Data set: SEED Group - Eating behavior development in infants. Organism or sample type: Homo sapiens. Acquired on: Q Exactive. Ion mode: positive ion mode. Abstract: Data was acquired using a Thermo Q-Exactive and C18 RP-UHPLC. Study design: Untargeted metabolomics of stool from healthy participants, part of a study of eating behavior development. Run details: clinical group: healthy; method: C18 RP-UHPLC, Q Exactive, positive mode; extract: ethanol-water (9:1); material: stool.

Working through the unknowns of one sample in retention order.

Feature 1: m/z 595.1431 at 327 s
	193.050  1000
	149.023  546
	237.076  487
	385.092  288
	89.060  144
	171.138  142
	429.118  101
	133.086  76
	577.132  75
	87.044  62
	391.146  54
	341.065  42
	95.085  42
[M+H]+ of C30H26O13; best candidate, uncertain: O=C(O)c1ccc(C(=O)OCCOC(=O)c2ccc(C(=O)OCCOC(=O)c3ccc(C(=O)OCCO)cc3)cc2)cc1. Estimated probability 0.57.
Structure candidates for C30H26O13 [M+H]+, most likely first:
  O=C(O)c1ccc(C(=O)OCCOC(=O)c2ccc(C(=O)OCCOC(=O)c3ccc(C(=O)OCCO)cc3)cc2)cc1 0.57
  something else 0.43

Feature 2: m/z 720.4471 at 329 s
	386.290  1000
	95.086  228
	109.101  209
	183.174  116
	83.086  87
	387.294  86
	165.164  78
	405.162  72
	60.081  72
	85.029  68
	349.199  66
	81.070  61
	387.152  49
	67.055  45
Low-mass fragments fit 165.164 C12H21+, 109.101 C8H13+, 95.086 C7H11+, 83.086 C6H11+, 60.081 C3H10N+. Ranked ion formulas (unconfirmed): C40H66NO8S+ (100% of fragment height). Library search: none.

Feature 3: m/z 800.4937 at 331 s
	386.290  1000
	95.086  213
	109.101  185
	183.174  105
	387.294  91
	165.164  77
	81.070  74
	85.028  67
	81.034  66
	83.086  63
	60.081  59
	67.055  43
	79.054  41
Low-mass fragments fit 165.164 C12H21+, 109.101 C8H13+, 95.086 C7H11+, 85.028 C4H5O2+, 81.070 C6H9+. Formula: undetermined. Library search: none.

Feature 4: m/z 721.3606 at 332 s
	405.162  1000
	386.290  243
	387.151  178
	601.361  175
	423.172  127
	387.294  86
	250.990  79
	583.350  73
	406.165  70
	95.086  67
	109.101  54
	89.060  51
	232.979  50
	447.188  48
Low-mass fragments fit 109.101 C8H13+, 95.086 C7H11+, 89.060 C4H9O2+. Formula: undetermined. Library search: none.

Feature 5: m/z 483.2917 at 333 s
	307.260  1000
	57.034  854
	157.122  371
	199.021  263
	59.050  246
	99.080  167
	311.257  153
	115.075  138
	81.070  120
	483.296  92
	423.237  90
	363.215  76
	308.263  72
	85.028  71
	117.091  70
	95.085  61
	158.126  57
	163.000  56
Mass differences fit C6H8O6 to 307.260. Low-mass fragments fit 157.122 C9H17O2+, 115.075 C6H11O2+, 99.080 C6H11O+, 59.050 C3H7O+, 57.034 C3H5O+. Ranked ion formulas (unconfirmed): C24H44NaO8+ (90% of fragment height). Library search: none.

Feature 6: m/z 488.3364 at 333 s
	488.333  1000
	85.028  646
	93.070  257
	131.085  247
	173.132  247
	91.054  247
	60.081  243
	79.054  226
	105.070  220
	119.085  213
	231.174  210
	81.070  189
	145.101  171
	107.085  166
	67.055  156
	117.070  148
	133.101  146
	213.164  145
Low-mass fragments fit 173.132 C13H17+, 131.085 C10H11+, 93.070 C7H9+, 91.054 C7H7+, 85.028 C4H5O2+. Ranked ion formulas (unconfirmed): C29H46NO5+ (100% of fragment height). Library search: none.

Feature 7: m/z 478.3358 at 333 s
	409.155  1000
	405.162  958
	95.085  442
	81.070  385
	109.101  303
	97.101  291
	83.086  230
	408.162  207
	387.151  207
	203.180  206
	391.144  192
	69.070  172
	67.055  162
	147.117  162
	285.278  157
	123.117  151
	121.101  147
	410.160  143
Tentative composition C24H48NO8+. Estimated probability 0.68.
Structure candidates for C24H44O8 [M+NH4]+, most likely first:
  3,4,5-trihydroxy-6-octadecanoyloxyoxane-2-carboxylic acid, CCCCCCCCCCCCCCCCCC(=O)OC1OC(C(=O)O)C(O)C(O)C1O (in silico) 0.17
  something else 0.83

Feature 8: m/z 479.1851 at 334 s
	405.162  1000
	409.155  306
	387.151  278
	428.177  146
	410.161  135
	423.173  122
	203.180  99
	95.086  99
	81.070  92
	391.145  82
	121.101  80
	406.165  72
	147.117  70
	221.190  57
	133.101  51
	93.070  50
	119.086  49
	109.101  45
Low-mass fragments fit 147.117 C11H15+, 95.086 C7H11+, 93.070 C7H9+, 81.070 C6H9+. Formula: undetermined. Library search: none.

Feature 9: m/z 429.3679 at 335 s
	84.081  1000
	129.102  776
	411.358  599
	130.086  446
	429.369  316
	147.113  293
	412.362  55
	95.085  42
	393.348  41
Mass differences fit H2O to 411.358. Tentatively 6-amino-2-(12-hydroxyoctadecanoylamino)hexanoic acid, CCCCCCC(O)CCCCCCCCCCC(=O)NC(CCCCN)C(=O)O or a related isomer (C24H48N2O4, [M+H]+). Estimated probability 0.52.
Structure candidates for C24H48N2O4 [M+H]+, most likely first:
  6-amino-2-(12-hydroxyoctadecanoylamino)hexanoic acid, CCCCCCC(O)CCCCCCCCCCC(=O)NC(CCCCN)C(=O)O 0.26
  CCCCCCC(O)CCCCCCCCCCC(=O)NCCCCC(N)C(=O)O (in silico) 0.03
  something else 0.71

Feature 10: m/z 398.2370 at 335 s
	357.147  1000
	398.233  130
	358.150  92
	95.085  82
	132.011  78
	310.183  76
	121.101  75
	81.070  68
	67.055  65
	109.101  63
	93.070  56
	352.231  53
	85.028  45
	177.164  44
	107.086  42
Tentative composition C21H36NO4S+. This scan alone may not settle the call. Some main peaks are unassigned, so the spectrum may be mixed.

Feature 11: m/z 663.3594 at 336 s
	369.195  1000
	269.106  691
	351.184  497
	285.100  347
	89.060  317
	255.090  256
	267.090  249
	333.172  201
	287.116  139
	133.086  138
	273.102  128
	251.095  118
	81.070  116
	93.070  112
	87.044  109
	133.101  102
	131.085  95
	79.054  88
Low-mass fragments fit 131.085 C10H11+, 93.070 C7H9+, 89.060 C4H9O2+, 87.044 C4H7O2+, 81.070 C6H9+. Formula: undetermined. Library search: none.

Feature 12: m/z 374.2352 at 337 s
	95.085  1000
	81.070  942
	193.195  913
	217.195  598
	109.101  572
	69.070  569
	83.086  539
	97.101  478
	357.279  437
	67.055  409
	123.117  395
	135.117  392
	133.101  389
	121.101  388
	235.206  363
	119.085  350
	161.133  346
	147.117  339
Likely formula C19H35NO4S ([M+H]+, ion C19H36NO4S+). Estimated probability 0.82.
Structure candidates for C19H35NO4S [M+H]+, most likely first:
  CCCCCCC=CCCCCCC(CC(=O)O)SCC(N)C(=O)O (in silico) 0.10
  something else 0.90

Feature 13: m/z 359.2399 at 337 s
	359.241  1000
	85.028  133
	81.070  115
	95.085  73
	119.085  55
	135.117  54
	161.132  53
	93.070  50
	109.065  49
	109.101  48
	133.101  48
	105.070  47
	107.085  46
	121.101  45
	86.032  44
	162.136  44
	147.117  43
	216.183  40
Likely formula C17H36O6 ([M+Na]+, ion C17H36NaO6+). Another ion of the same compound would help confirm this. Estimated probability 0.75.

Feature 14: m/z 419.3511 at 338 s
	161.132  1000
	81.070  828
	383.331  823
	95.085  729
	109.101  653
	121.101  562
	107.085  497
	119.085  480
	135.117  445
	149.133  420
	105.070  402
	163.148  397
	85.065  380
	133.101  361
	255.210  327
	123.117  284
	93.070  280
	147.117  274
Mass differences fit 2 H2O to 383.331. Likely formula C27H46O3 ([M+H]+, ion C27H47O3+). Estimated probability 0.75.

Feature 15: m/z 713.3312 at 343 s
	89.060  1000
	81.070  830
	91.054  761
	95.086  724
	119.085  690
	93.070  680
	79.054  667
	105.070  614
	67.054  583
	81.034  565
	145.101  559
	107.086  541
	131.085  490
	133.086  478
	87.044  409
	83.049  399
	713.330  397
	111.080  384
Low-mass fragments fit 119.085 C9H11+, 95.086 C7H11+, 91.054 C7H7+, 89.060 C4H9O2+, 81.070 C6H9+. Ranked ion formulas (unconfirmed): C42H49O10+ (100% of fragment height). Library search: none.
